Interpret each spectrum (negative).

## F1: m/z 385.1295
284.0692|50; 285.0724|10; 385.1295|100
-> C21H21O7-; most likely C21H22O7 as [M-H]-. No structure assigned. A better scan would help confirm this.
Peaks: 284.0692: C16H12O5-• | 385.1295: C21H21O7- (precursor)

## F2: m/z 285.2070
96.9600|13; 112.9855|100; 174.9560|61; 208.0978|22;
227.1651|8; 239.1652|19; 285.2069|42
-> Best ion formula, uncertain: C16H29O4-. Much of the strong signal is not assigned to this ion.

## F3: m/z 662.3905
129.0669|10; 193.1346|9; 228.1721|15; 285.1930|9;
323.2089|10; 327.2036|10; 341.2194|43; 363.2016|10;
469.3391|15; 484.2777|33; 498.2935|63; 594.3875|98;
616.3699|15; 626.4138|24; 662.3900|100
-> Best ion formula, uncertain: C31H57ClN5O8-. Another ion of the same compound would help confirm this.
Peaks: 129.0669: C5H9N2O2- | 193.1346: C11H17N2O- | 228.1721: C11H22N3O2- | 285.1930: C13H25N4O3- | 323.2089: C16H27N4O3- | 327.2036: C15H27N4O4- | 341.2194: C16H29N4O4- | 363.2016: C17H31O8- | 469.3391: C24H45N4O5- | 484.2777: C22H38N5O7- | 498.2935: C23H40N5O7- | 626.4138: C31H56N5O8- (HCl lost) | 662.3900: C31H57ClN5O8- (precursor)

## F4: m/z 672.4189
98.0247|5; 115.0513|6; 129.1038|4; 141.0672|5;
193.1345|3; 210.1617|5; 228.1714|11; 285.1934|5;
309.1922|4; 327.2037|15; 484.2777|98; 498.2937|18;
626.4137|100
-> Best ion formula, uncertain: C32H58N5O10-. A better scan would help confirm this.
Peaks: 98.0247: C4H4NO2- | 115.0513: C4H7N2O2- | 141.0672: C6H9N2O2- | 210.1617: C11H20N3O- | 228.1714: C11H22N3O2- | 285.1934: C13H25N4O3- | 309.1922: C14H29O7- | 327.2037: C15H27N4O4- | 484.2777: C22H38N5O7- | 498.2937: C23H40N5O7- | 626.4137: C31H56N5O8- (CH2O2 lost)

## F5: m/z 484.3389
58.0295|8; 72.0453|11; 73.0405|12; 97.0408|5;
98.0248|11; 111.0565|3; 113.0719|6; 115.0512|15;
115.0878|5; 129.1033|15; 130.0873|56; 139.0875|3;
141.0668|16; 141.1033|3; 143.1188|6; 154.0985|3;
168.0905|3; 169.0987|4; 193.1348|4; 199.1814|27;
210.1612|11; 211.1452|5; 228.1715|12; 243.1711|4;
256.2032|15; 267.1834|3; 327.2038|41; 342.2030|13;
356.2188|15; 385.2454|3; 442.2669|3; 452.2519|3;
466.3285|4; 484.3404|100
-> C25H46N3O6-; most likely C25H47N3O6 as [M-H]-. No structure assigned.
Peaks: 58.0295: C2H4NO- | 72.0453: C3H6NO- | 73.0405: C2H5N2O- | 97.0408: C4H5N2O- | 98.0248: C4H4NO2- | 111.0565: C5H7N2O- | 113.0719: C5H9N2O- | 115.0512: C4H7N2O2- | 115.0878: C5H11N2O- | 129.1033: C6H13N2O- | 130.0873: C6H12NO2- | 139.0875: C7H11N2O- | 141.0668: C6H9N2O2- | 141.1033: C7H13N2O- | 143.1188: C7H15N2O- | 154.0985: C7H12N3O- | 169.0987: C8H13N2O2- | 193.1348: C11H17N2O- | 199.1814: C11H23N2O- | 210.1612: C11H20N3O- | 211.1452: C11H19N2O2- | 228.1715: C11H22N3O2- | 243.1711: C12H23N2O3- | 256.2032: C13H26N3O2- | 342.2030: C16H28N3O5- | 356.2188: C17H30N3O5- | 466.3285: C25H44N3O5- (H2O lost) | 484.3404: C25H46N3O6- (precursor)

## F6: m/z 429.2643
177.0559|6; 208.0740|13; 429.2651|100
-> Best ion formula, uncertain: C26H37O5-. Class: Prenol lipids.
Peaks: 177.0559: C10H9O3- | 208.0740: C11H12O4-• | 429.2651: C26H37O5- (precursor)

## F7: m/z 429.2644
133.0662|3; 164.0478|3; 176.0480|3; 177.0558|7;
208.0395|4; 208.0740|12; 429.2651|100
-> C26H37O5-; most likely C26H38O5 as [M-H]-. No structure assigned. Class: Prenol lipids.
Peaks: 133.0662: C9H9O- | 164.0478: C9H8O3-• | 176.0480: C10H8O3-• | 177.0558: C10H9O3- | 208.0740: C11H12O4-• | 429.2651: C26H37O5- (precursor)
Candidates for C26H38O5 [M-H]-, with the chance of each: COC(=O)C1=C(C)C(C)(CC=C(C)CCC=C(C)CCC2OC2(C)C)C(=O)C(C)=C1O, p=0.25 | C=C1CCC(O)C(C)(C)C1CCC(C)=CCC1(C)C(=O)C(C)=C(O)C(C(=O)OC)=C1C, p=0.23 | Simplicissin, COC(=O)C1=C(C)C2(C)CC3(OC2=C(C)C1=O)C(C)CCC1C(C)(C)C(O)CCC13C, p=0.05 | COC(=O)C1=C(O)C(C)(CC=C(C)CCC=C(C)CCC2OC2(C)C)C(=O)C(C)=C1C, p=0.04 | not listed, p=0.43

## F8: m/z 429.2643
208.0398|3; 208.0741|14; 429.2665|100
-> Best ion formula, uncertain: C26H37O5-. A better scan would help confirm this.
Peaks: 208.0741: C11H12O4-• | 429.2665: C26H37O5- (precursor)

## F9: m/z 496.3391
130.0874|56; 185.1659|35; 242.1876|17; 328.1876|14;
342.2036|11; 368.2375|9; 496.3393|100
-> C26H46N3O6-; most likely C26H47N3O6 as [M-H]-. No structure assigned.
Peaks: 130.0874: C6H12NO2- | 185.1659: C10H21N2O- | 242.1876: C12H24N3O2- | 328.1876: C15H26N3O5- | 342.2036: C16H28N3O5- | 496.3393: C26H46N3O6- (precursor)

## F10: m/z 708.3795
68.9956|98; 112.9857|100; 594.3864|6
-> Ion formula C32H55N5NaO11-; adduct and structure open. Another ion of the same compound would help confirm this.
Peaks: 68.9956: CH2NaO2- | 112.9857: C2H2NaO4-

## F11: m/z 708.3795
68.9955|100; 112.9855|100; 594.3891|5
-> Ion formula C32H55N5NaO11-; adduct and structure open. Another ion of the same compound would help confirm this.
Peaks: 68.9955: CH2NaO2- | 112.9855: C2H2NaO4- | 594.3891: C30H52N5O7-

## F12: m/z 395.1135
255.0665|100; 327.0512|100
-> C22H19O7-; most likely C22H20O7 as [M-H]-. No structure assigned. A better scan would help confirm this.
Peaks: 255.0665: C15H11O4- | 327.0512: C17H11O7- (C5H8 lost)

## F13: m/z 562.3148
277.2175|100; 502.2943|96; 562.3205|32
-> C27H49NO9P-; most likely C26H48NO7P as [M+HCOO]-. No structure assigned. Class: Glycerophospholipids.
Peaks: 277.2175: C18H29O2- | 502.2943: C25H45NO7P- (C2H4O2 lost) | 562.3205: C27H49NO9P- (precursor)

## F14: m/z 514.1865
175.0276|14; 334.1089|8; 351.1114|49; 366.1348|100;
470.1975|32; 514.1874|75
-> C30H28NO7-; most likely C30H29NO7 as [M-H]-. No structure assigned.
Peaks: 175.0276: C9H5NO3-• | 334.1089: C20H16NO4- | 351.1114: C20H17NO5-• | 366.1348: C21H20NO5- | 470.1975: C29H28NO5- (CO2 lost) | 514.1874: C30H28NO7- (precursor)

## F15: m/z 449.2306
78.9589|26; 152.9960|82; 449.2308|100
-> C21H38O8P-; most likely C21H39O8P as [M-H]-. No structure assigned.
Peaks: 78.9589: O3P- | 152.9960: C3H6O5P- | 449.2308: C21H38O8P- (precursor)

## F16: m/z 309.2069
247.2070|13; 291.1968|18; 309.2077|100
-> C18H29O4-; most likely C18H30O4 as [M-H]-. No structure assigned.
Peaks: 247.2070: C17H27O- (CH2O3 lost) | 291.1968: C18H27O3- (H2O lost) | 309.2077: C18H29O4- (precursor)
